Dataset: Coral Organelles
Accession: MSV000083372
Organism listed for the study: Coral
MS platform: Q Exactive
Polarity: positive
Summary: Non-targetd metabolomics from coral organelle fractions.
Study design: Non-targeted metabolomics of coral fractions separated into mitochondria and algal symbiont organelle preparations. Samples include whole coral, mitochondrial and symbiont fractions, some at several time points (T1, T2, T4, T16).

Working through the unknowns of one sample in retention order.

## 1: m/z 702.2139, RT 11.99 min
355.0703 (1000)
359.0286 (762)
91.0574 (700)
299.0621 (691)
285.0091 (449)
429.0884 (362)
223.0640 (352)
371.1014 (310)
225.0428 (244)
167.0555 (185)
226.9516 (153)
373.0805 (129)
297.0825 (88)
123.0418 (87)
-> Likely siloxane background ion. Confidence 0.95.

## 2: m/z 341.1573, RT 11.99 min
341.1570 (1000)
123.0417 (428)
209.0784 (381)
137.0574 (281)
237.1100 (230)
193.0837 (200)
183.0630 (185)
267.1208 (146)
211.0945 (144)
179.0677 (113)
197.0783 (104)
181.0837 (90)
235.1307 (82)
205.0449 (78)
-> Likely formula C15H26O7 ([M+Na]+, ion C15H26NaO7+). Confidence 0.76.
Peak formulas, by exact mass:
- 123.0417 = C5H8NaO2+
- 137.0574 = C6H10NaO2+
- 179.0677 = C8H12NaO3+ loss of C7H14O4
- 181.0837 = C8H14NaO3+ loss of C7H12O4
- 183.0630 = C7H12NaO4+ loss of C8H14O3
- 193.0837 = C9H14NaO3+ loss of C6H12O4
- 197.0783 = C8H14NaO4+ loss of C7H12O3
- 209.0784 = C9H14NaO4+ loss of C6H12O3
- 211.0945 = C9H16NaO4+ loss of C6H10O3
- 235.1307 = C12H20NaO3+ loss of C3H6O4
- 237.1100 = C11H18NaO4+ loss of C4H8O3
- 267.1208 = C12H20NaO5+ loss of C3H6O2
- 341.1570 = C15H26NaO7+ precursor

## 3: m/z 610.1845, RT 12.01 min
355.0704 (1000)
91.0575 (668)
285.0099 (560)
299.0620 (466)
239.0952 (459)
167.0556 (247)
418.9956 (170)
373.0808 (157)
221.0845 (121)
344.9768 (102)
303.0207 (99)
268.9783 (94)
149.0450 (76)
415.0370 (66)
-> Likely siloxane background ion. Confidence 0.95.

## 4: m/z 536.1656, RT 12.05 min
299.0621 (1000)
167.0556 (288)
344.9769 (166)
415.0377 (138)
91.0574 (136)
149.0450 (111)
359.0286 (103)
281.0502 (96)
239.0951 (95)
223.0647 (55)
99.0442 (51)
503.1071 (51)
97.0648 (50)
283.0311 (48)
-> Likely siloxane background ion. Confidence 0.95.

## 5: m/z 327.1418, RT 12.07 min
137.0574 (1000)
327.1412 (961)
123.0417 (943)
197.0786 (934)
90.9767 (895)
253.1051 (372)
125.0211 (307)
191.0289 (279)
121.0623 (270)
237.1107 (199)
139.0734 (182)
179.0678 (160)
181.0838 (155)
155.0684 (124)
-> Likely formula C14H24O7 ([M+Na]+, ion C14H24NaO7+). Confidence 0.88.
Peak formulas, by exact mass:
- 121.0623 = C6H10NaO+
- 123.0417 = C5H8NaO2+
- 125.0211 = C4H6NaO3+
- 137.0574 = C6H10NaO2+ loss of C8H14O5
- 139.0734 = C6H12NaO2+ loss of C8H12O5
- 155.0684 = C6H12NaO3+ loss of C8H12O4
- 179.0678 = C8H12NaO3+ loss of C6H12O4
- 181.0838 = C8H14NaO3+ loss of C6H10O4
- 197.0786 = C8H14NaO4+ loss of C6H10O3
- 237.1107 = C11H18NaO4+ loss of C3H6O3
- 253.1051 = C11H18NaO5+ loss of C3H6O2
- 327.1412 = C14H24NaO7+ precursor

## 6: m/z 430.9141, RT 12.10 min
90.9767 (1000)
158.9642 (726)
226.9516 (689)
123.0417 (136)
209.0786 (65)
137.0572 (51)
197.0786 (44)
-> Likely salt cluster ion: C6H6O12Na7+. Confidence 0.84.

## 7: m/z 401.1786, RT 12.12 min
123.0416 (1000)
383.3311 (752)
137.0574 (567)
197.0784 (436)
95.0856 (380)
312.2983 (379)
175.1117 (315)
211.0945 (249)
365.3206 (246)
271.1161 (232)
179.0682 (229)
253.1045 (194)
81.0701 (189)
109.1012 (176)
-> Likely formula C17H30O9 ([M+Na]+, ion C17H30NaO9+). A better scan would help confirm this. Confidence 0.82.
Peak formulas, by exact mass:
- 81.0701 = C6H9+
- 95.0856 = C7H11+
- 109.1012 = C8H13+
- 123.0416 = C5H8NaO2+
- 137.0574 = C6H10NaO2+
- 175.1117 = C12H15O+
- 179.0682 = C8H12NaO3+
- 197.0784 = C8H14NaO4+
- 211.0945 = C9H16NaO4+ loss of C8H14O5
- 253.1045 = C11H18NaO5+ loss of C6H12O4
- 271.1161 = C11H20NaO6+ loss of C6H10O3

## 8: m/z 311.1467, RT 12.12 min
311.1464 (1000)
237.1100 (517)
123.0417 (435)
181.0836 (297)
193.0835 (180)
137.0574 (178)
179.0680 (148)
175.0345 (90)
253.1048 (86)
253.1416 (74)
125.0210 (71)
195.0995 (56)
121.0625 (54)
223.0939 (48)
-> Likely formula C14H24O6 ([M+Na]+, ion C14H24NaO6+). Confidence 0.87.
Peak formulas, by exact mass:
- 121.0625 = C6H10NaO+ loss of C8H14O5
- 123.0417 = C5H8NaO2+ loss of C9H16O4
- 125.0210 = C4H6NaO3+ loss of C10H18O3
- 137.0574 = C6H10NaO2+ loss of C8H14O4
- 179.0680 = C8H12NaO3+ loss of C6H12O3
- 181.0836 = C8H14NaO3+ loss of C6H10O3
- 193.0835 = C9H14NaO3+ loss of C5H10O3
- 195.0995 = C9H16NaO3+ loss of C5H8O3
- 223.0939 = C10H16NaO4+ loss of C4H8O2
- 237.1100 = C11H18NaO4+ loss of C3H6O2
- 253.1048 = C11H18NaO5+ loss of C3H6O
- 253.1416 = C12H22NaO4+ loss of C2H2O2
- 311.1464 = C14H24NaO6+ precursor

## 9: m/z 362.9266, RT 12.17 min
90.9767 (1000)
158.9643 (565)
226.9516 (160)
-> Likely inorganic or metal-containing ion. Confidence 0.80.

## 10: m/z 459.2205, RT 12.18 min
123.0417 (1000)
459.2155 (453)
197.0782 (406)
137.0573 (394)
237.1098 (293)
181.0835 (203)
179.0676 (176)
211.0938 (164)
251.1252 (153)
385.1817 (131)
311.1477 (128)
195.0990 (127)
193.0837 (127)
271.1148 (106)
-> Likely magnesium adduct ion: MgC16H38N3O8Cl+. Confidence 0.57.

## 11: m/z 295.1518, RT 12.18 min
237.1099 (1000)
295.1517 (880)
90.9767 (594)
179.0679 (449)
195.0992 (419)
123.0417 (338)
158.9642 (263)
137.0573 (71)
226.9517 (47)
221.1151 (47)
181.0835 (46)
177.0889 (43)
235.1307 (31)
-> Tentative composition C14H24NaO5+. Confidence 0.58.
Peak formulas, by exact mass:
- 123.0417 = C5H8NaO2+ loss of C9H16O3
- 137.0573 = C6H10NaO2+ loss of C8H14O3
- 177.0889 = C9H14NaO2+ loss of C5H10O3
- 179.0679 = C8H12NaO3+ loss of C6H12O2
- 181.0835 = C8H14NaO3+ loss of C6H10O2
- 195.0992 = C9H16NaO3+ loss of C5H8O2
- 221.1151 = C11H18NaO3+ loss of C3H6O2
- 237.1099 = C11H18NaO4+ loss of C3H6O
- 295.1517 = C14H24NaO5+ precursor

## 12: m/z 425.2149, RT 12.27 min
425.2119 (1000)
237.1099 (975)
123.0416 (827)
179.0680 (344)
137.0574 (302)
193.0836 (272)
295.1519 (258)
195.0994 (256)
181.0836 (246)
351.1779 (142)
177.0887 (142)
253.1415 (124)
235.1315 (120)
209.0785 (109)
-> Ranked ion formulas (unconfirmed): C20H34NaO8+ 0.25. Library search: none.

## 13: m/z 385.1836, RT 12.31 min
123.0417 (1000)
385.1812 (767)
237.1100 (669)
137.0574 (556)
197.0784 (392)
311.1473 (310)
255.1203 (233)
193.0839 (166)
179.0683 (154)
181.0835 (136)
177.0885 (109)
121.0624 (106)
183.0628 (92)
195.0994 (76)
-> Ranked ion formulas (unconfirmed): C17H30NaO8+ 0.27. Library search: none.

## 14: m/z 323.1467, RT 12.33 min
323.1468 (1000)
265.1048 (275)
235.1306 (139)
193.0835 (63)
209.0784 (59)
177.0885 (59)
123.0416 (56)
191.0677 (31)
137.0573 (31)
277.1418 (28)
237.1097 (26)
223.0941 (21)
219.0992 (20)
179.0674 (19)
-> Likely formula C15H24O6 ([M+Na]+, ion C15H24NaO6+). Confidence 0.89.
Peak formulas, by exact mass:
- 123.0416 = C5H8NaO2+
- 137.0573 = C6H10NaO2+ loss of C9H14O4
- 177.0885 = C9H14NaO2+ loss of C6H10O4
- 179.0674 = C8H12NaO3+ loss of C7H12O3
- 191.0677 = C9H12NaO3+ loss of C6H12O3
- 193.0835 = C9H14NaO3+ loss of C6H10O3
- 209.0784 = C9H14NaO4+ loss of C6H10O2
- 219.0992 = C11H16NaO3+ loss of C4H8O3
- 223.0941 = C10H16NaO4+ loss of C5H8O2
- 235.1306 = C12H20NaO3+ loss of C3H4O3
- 237.1097 = C11H18NaO4+ loss of C4H6O2
- 265.1048 = C12H18NaO5+ loss of C3H6O
- 277.1418 = C14H22NaO4+ loss of CH2O2
- 323.1468 = C15H24NaO6+ precursor

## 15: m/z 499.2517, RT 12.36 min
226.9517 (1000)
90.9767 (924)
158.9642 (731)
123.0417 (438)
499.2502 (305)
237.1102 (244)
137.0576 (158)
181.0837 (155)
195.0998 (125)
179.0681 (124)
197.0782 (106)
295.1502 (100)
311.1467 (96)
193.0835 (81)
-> Tentative composition C23H40NaO10+. Some main peaks are unassigned, so the spectrum may be mixed.
